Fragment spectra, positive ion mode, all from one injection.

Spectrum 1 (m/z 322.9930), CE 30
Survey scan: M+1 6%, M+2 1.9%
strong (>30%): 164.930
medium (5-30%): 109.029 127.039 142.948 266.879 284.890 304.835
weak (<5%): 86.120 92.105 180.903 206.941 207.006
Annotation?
Likely inorganic or metal-containing ion. Observed at 12 s.

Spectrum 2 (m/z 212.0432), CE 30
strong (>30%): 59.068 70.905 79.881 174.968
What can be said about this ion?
Best ion formula, uncertain: C4H11N3O5P+. Much of the strong signal is not assigned to this ion. Observed at 13 s.

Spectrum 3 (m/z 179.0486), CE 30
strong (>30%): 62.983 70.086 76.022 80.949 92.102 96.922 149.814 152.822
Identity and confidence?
The ion is C5H11N2O3S+. This scan alone may not settle the call. Much of the strong signal is not assigned to this ion. The spectrum may be mixed. Observed at 13 s.

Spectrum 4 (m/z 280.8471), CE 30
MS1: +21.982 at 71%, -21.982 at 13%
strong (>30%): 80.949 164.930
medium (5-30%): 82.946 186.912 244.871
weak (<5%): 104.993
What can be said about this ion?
Likely inorganic or metal-containing ion. Observed at 14 s.

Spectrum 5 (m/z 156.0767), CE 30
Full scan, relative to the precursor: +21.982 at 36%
strong (>30%): 110.072 [C5H8N3+ histidine immonium]
medium (5-30%): 95.061 [C5H7N2+ loss of CH3NO2] 138.066 [C6H8N3O+ loss of H2O] 156.077 [precursor]
weak (<5%): 58.066 [C3H8N+ loss of C3H2N2O2] 83.061 [C4H7N2+ loss of C2H3NO2] 92.101
Best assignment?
[M+H]+ of C6H9N3O2, probably histidine, NC(Cc1c[nH]cn1)C(=O)O. Class: Carboxylic acids and derivatives. Observed at 14 s.
Possible structures for C6H9N3O2 [M+H]+ (probability): histidine, NC(Cc1c[nH]cn1)C(=O)O: 89% | not listed: 11%

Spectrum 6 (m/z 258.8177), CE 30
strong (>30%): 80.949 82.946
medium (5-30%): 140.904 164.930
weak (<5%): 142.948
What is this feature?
Likely inorganic or metal-containing ion. Observed at 14 s.

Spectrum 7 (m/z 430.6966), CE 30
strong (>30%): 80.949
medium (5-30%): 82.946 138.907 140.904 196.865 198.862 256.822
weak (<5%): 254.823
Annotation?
Likely inorganic or metal-containing ion. Observed at 15 s.

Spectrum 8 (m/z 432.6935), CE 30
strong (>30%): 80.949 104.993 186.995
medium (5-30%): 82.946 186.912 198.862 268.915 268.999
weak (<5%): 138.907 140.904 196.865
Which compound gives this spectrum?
Likely inorganic or metal-containing ion. The spectrum may be mixed. Observed at 15 s.

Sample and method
Species: Homo sapiens
Mass spectrometer: Thermo Q Exactive Orbitrap
Sample: extract: methanol; material: melanoma cells; strain: A375; method: positive ion mode, C18 reversed phase; chromatography: Reversed phase; Phenomenex Kinetex C18 (30 x 2.1mm,1.7 um)
Project: Ranolazine induced metabolic rewiring improves melanoma responses to targeted therapy and immunotherapy - lipidomics
Accession: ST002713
